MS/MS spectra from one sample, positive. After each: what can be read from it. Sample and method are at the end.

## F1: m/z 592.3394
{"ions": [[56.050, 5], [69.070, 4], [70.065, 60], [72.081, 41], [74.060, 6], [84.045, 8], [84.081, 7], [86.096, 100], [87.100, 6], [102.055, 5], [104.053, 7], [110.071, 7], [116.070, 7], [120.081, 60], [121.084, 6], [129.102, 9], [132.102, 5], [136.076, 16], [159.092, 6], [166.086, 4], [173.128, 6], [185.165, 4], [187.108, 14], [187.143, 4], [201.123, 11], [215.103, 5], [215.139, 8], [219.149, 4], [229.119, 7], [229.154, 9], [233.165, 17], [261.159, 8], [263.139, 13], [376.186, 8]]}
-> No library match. Formula candidates: C31H50N3O6S+, score 0.10. Fragments with one fitting formula: 159.092 C10H11N2+, 116.070 C5H10NO2+, 86.096 C5H12N+, 84.081 C5H10N+, 84.045 C4H6NO+, 74.060 C3H8NO+, 72.081 C4H10N+, 70.065 C4H8N+, 56.050 C3H6N+. Commonly read as 86.096 (leucine or isoleucine immonium), 70.065 (proline immonium), though other structures fit. Observed at 2.7 min.

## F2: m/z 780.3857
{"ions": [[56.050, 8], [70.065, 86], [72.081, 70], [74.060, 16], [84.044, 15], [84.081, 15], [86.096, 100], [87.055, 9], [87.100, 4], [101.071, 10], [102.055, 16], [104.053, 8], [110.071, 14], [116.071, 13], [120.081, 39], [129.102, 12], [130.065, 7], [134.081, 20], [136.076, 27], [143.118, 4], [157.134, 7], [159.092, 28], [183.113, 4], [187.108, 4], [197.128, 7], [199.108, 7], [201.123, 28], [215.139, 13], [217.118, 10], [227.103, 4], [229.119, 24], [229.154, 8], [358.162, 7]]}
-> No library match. No formula scored well. Fragments with one fitting formula: 159.092 C10H11N2+, 157.134 C8H17N2O+, 134.081 C5H12NO3+, 130.065 C9H8N+, 116.071 C5H10NO2+, 102.055 C4H8NO2+, 101.071 C4H9N2O+, 87.055 C3H7N2O+, 86.096 C5H12N+, 84.081 C5H10N+, 84.044 C4H6NO+, 74.060 C3H8NO+, 72.081 C4H10N+, 70.065 C4H8N+, 56.050 C3H6N+. Commonly read as 159.092 (tryptophan immonium), 86.096 (leucine or isoleucine immonium), 84.044 (glutamate or glutamine fragment), though other structures fit. Observed at 2.8 min.

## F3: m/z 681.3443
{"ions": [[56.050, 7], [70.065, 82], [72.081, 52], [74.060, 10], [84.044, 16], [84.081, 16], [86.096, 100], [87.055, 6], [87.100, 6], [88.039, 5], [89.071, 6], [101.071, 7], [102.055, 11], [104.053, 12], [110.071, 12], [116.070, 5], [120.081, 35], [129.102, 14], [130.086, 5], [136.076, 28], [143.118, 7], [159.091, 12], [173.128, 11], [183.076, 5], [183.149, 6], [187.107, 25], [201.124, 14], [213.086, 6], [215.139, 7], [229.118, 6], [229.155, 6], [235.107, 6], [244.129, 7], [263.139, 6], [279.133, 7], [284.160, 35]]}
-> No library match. No formula scored well. Fragments with one fitting formula: 173.128 C8H17N2O2+, 159.091 C10H11N2+, 143.118 C7H15N2O+, 116.070 C5H10NO2+, 102.055 C4H8NO2+, 101.071 C4H9N2O+, 89.071 C3H9N2O+, 87.055 C3H7N2O+, 86.096 C5H12N+, 84.081 C5H10N+, 84.044 C4H6NO+, 74.060 C3H8NO+, 72.081 C4H10N+, 70.065 C4H8N+, 56.050 C3H6N+. Commonly read as 86.096 (leucine or isoleucine immonium), 84.081 (lysine or pipecolate immonium), 84.044 (glutamate or glutamine fragment), though other structures fit. Observed at 2.6 min.

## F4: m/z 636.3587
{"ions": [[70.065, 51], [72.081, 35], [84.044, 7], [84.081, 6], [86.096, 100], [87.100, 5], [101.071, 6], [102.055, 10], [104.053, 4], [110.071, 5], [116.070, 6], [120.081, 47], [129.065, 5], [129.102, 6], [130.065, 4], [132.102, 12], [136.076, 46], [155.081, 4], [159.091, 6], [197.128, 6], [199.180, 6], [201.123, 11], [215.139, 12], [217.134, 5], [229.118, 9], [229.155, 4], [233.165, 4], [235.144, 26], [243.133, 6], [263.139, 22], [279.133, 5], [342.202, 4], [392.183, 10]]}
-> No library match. No formula scored well. Fragments with one fitting formula: 159.091 C10H11N2+, 132.102 C6H14NO2+, 116.070 C5H10NO2+, 110.071 C5H8N3+, 102.055 C4H8NO2+, 101.071 C4H9N2O+, 86.096 C5H12N+, 84.081 C5H10N+, 84.044 C4H6NO+, 72.081 C4H10N+, 70.065 C4H8N+. Commonly read as 86.096 (leucine or isoleucine immonium), 70.065 (proline immonium), though other structures fit. Observed at 2.8 min.

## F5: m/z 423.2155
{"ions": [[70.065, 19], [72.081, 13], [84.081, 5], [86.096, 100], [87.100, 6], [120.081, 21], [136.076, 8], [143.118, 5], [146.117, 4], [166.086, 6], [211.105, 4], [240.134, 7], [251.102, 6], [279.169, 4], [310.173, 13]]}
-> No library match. Formula candidates: C18H35N2O7S+, score 0.10. Fragments with one fitting formula: 143.118 C7H15N2O+, 86.096 C5H12N+, 72.081 C4H10N+, 70.065 C4H8N+. Commonly read as 86.096 (leucine or isoleucine immonium), 70.065 (proline immonium), though other structures fit. Observed at 2.5 min.

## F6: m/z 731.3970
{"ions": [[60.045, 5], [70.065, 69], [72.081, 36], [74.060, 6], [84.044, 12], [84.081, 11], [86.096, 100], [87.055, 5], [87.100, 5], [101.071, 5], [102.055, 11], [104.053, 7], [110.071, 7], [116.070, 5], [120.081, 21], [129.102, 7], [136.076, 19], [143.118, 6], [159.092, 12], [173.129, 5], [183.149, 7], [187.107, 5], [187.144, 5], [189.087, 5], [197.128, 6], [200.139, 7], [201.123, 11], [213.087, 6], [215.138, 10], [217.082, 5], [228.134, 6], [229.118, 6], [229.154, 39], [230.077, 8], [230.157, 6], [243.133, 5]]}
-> Likely formula C18H27N3O5 ([2M+H]+, ion C36H55N6O10+). This ion alone may not settle the call. Observed at 2.6 min.
Annotated peaks: 60.045 C2H6NO+ | 70.065 C4H8N+ | 72.081 C4H10N+ | 74.060 C3H8NO+ | 84.044 C4H6NO+ | 84.081 C5H10N+ | 86.096 C5H12N+ | 87.055 C3H7N2O+ | 101.071 C4H9N2O+ | 102.055 C4H8NO2+ | 110.071 C5H8N3+ | 116.070 C5H10NO2+ | 143.118 C7H15N2O+ | 159.092 C10H11N2+ | 173.129 C8H17N2O2+ | 183.149 C10H19N2O+ | 187.107 C8H15N2O3+ | 187.144 C9H19N2O2+ | 189.087 C7H13N2O4+ | 197.128 C10H17N2O2+ | 200.139 C9H18N3O2+ | 201.123 C9H17N2O3+ | 213.087 C9H13N2O4+ | 215.138 C10H19N2O3+ | 228.134 C10H18N3O3+ | 229.118 C10H17N2O4+ | 229.154 C11H21N2O3+ | 230.077 C8H12N3O5+ | 243.133 C11H19N2O4+

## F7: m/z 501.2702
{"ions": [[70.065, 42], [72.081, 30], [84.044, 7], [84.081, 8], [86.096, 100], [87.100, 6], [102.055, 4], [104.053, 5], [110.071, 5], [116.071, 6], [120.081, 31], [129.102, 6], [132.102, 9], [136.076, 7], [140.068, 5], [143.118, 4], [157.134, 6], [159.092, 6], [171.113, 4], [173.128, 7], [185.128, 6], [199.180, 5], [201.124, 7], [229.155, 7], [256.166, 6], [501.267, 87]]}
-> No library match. No formula scored well. Fragments with one fitting formula: 159.092 C10H11N2+, 157.134 C8H17N2O+, 132.102 C6H14NO2+, 116.071 C5H10NO2+, 110.071 C5H8N3+, 86.096 C5H12N+, 84.081 C5H10N+, 84.044 C4H6NO+, 72.081 C4H10N+, 70.065 C4H8N+. Commonly read as 86.096 (leucine or isoleucine immonium), 70.065 (proline immonium), though other structures fit. Observed at 2.9 min.

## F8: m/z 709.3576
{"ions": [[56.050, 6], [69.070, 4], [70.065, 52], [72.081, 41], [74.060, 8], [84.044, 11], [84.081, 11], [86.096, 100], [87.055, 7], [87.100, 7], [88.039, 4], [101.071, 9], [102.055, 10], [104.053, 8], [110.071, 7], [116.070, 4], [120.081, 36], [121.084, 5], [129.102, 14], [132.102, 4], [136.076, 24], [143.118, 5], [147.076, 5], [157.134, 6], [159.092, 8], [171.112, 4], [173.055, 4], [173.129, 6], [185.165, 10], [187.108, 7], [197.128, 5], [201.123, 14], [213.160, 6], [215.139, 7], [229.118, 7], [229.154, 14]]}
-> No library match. Formula candidates: C28H57N2O18+, score 0.09. Fragments with one fitting formula: 159.092 C10H11N2+, 157.134 C8H17N2O+, 143.118 C7H15N2O+, 110.071 C5H8N3+, 102.055 C4H8NO2+, 101.071 C4H9N2O+, 87.055 C3H7N2O+, 86.096 C5H12N+, 84.081 C5H10N+, 84.044 C4H6NO+, 74.060 C3H8NO+, 72.081 C4H10N+, 70.065 C4H8N+, 56.050 C3H6N+. Commonly read as 86.096 (leucine or isoleucine immonium), 70.065 (proline immonium), though other structures fit. Observed at 2.6 min.

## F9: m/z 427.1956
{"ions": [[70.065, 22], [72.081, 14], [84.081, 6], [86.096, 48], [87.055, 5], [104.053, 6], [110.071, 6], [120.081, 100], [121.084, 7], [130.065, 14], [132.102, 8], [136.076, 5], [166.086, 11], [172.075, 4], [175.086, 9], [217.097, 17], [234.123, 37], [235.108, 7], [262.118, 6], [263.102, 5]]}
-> [M+H]+ of C22H26N4O5; probably Asn-Phe-Phe, NC(=O)CC(N)C(=O)NC(Cc1ccccc1)C(=O)NC(Cc1ccccc1)C(=O)O or a near isomer. Observed at 2.6 min.
Annotated peaks: 70.065 C4H8N+ | 72.081 C4H10N+ | 84.081 C5H10N+ | 86.096 C5H12N+ | 87.055 C3H7N2O+ | 110.071 C5H8N3+ | 130.065 C9H8N+ | 132.102 C6H14NO2+ | 166.086 C9H12NO2+ | 172.075 C11H10NO+ | 175.086 C10H11N2O+ | 217.097 C12H13N2O2+ | 234.123 C12H16N3O2+ | 235.108 C12H15N2O3+ | 262.118 C13H16N3O3+ | 263.102 C13H15N2O4+
Ranked candidates for C22H26N4O5 [M+H]+: 71% Asn-Phe-Phe, NC(=O)CC(N)C(=O)NC(Cc1ccccc1)C(=O)NC(Cc1ccccc1)C(=O)O | 29% something else

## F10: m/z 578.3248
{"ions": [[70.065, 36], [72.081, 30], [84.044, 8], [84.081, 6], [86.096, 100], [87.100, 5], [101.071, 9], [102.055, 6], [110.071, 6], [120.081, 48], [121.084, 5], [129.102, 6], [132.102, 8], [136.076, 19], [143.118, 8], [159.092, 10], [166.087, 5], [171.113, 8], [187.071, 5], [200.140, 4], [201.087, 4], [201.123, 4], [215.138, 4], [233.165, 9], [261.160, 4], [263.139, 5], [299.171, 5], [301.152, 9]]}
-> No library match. Formula candidates: C30H48N3O6S+, score 0.17. Fragments with one fitting formula: 171.113 C8H15N2O2+, 159.092 C10H11N2+, 143.118 C7H15N2O+, 132.102 C6H14NO2+, 110.071 C5H8N3+, 102.055 C4H8NO2+, 101.071 C4H9N2O+, 86.096 C5H12N+, 84.081 C5H10N+, 84.044 C4H6NO+, 72.081 C4H10N+, 70.065 C4H8N+. Commonly read as 86.096 (leucine or isoleucine immonium), 70.065 (proline immonium), though other structures fit. Observed at 2.8 min.

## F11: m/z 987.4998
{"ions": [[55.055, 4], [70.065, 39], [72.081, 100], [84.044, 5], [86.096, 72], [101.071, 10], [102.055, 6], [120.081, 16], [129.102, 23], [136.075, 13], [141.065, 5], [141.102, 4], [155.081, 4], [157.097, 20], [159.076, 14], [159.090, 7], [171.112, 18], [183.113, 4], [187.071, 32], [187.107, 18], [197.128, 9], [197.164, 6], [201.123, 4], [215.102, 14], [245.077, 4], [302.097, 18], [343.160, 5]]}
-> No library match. No formula scored well. Fragments with one fitting formula: 159.076 C6H11N2O3+, 157.097 C7H13N2O2+, 141.065 C6H9N2O2+, 102.055 C4H8NO2+, 101.071 C4H9N2O+, 86.096 C5H12N+, 84.044 C4H6NO+, 72.081 C4H10N+, 70.065 C4H8N+. Commonly read as 86.096 (leucine or isoleucine immonium), 70.065 (proline immonium), though other structures fit. Observed at 2.6 min.

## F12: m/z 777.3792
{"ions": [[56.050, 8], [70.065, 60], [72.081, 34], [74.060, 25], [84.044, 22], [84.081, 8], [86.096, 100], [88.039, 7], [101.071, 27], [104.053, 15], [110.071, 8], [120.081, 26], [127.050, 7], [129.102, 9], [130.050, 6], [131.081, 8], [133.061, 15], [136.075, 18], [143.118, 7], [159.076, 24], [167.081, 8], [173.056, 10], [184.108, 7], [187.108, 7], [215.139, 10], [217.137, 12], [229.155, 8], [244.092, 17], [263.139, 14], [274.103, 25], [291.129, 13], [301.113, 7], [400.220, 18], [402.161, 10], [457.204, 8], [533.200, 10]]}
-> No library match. No formula scored well. Fragments with one fitting formula: 167.081 C8H11N2O2+, 159.076 C6H11N2O3+, 143.118 C7H15N2O+, 131.081 C5H11N2O2+, 130.050 C5H8NO3+, 127.050 C5H7N2O2+, 101.071 C4H9N2O+, 88.039 C3H6NO2+, 86.096 C5H12N+, 84.081 C5H10N+, 84.044 C4H6NO+, 74.060 C3H8NO+, 72.081 C4H10N+, 70.065 C4H8N+, 56.050 C3H6N+. Commonly read as 86.096 (leucine or isoleucine immonium), 84.044 (glutamate or glutamine fragment), 70.065 (proline immonium), though other structures fit. Observed at 2.6 min.

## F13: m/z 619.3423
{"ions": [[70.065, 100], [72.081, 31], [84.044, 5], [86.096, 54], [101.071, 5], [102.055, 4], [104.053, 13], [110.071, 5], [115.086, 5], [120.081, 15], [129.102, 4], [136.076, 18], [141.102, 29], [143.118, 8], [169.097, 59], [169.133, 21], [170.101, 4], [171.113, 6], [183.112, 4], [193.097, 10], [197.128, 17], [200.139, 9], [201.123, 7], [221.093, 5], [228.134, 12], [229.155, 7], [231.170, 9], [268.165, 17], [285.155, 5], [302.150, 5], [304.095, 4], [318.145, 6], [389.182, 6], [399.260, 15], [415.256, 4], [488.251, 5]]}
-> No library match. No formula scored well. Fragments with one fitting formula: 171.113 C8H15N2O2+, 169.097 C8H13N2O2+, 143.118 C7H15N2O+, 141.102 C7H13N2O+, 101.071 C4H9N2O+, 86.096 C5H12N+, 72.081 C4H10N+, 70.065 C4H8N+. Commonly read as 86.096 (leucine or isoleucine immonium), 70.065 (proline immonium), though other structures fit. Observed at 2.5 min.

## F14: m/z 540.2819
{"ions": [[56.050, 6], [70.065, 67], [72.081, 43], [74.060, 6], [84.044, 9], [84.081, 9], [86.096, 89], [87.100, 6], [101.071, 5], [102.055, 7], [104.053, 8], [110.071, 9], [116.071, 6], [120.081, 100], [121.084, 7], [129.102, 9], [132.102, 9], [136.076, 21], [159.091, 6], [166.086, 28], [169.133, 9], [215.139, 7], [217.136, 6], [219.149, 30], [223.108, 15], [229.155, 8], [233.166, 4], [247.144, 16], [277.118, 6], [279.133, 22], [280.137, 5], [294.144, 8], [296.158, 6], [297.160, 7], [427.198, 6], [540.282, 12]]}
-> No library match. No formula scored well. Fragments with one fitting formula: 159.091 C10H11N2+, 132.102 C6H14NO2+, 116.071 C5H10NO2+, 110.071 C5H8N3+, 102.055 C4H8NO2+, 101.071 C4H9N2O+, 86.096 C5H12N+, 84.081 C5H10N+, 84.044 C4H6NO+, 74.060 C3H8NO+, 72.081 C4H10N+, 70.065 C4H8N+, 56.050 C3H6N+. Commonly read as 86.096 (leucine or isoleucine immonium), 70.065 (proline immonium), though other structures fit. Observed at 2.6 min.

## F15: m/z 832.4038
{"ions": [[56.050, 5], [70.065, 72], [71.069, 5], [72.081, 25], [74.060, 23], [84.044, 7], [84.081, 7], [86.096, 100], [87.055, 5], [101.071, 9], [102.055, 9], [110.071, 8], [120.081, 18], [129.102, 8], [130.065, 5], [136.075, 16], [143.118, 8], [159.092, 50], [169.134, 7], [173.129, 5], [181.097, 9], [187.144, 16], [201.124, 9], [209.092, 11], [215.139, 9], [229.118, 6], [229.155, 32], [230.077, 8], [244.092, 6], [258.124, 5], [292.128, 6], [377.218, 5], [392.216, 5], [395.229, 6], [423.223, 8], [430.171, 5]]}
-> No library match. No formula scored well. Fragments with one fitting formula: 169.134 C9H17N2O+, 159.092 C10H11N2+, 143.118 C7H15N2O+, 110.071 C5H8N3+, 102.055 C4H8NO2+, 101.071 C4H9N2O+, 87.055 C3H7N2O+, 86.096 C5H12N+, 84.081 C5H10N+, 84.044 C4H6NO+, 74.060 C3H8NO+, 72.081 C4H10N+, 70.065 C4H8N+, 56.050 C3H6N+. Commonly read as 159.092 (tryptophan immonium), 86.096 (leucine or isoleucine immonium), 70.065 (proline immonium), though other structures fit. Observed at 2.9 min.

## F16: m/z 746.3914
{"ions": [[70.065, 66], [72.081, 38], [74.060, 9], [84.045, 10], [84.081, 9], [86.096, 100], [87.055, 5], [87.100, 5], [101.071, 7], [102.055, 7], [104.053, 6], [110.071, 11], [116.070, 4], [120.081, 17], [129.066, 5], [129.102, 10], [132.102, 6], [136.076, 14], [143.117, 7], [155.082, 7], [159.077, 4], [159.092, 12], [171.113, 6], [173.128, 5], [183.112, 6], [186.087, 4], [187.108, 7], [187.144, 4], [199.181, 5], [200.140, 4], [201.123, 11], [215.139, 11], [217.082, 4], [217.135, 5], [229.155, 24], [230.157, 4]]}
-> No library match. No formula scored well. Fragments with one fitting formula: 171.113 C8H15N2O2+, 159.092 C10H11N2+, 155.082 C7H11N2O2+, 129.066 C5H9N2O2+, 110.071 C5H8N3+, 102.055 C4H8NO2+, 101.071 C4H9N2O+, 87.055 C3H7N2O+, 86.096 C5H12N+, 84.081 C5H10N+, 84.045 C4H6NO+, 74.060 C3H8NO+, 72.081 C4H10N+, 70.065 C4H8N+. Commonly read as 86.096 (leucine or isoleucine immonium), 70.065 (proline immonium), though other structures fit. Observed at 2.6 min.

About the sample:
Species: Mus musculus
Mass spectrometer: Q Exactive
Strain: C57BL/6N
Method: C18 UHPLC, Q Exactive, positive mode
Material: feces
Project: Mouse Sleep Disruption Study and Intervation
Keywords: Sleep Disruption
Accession: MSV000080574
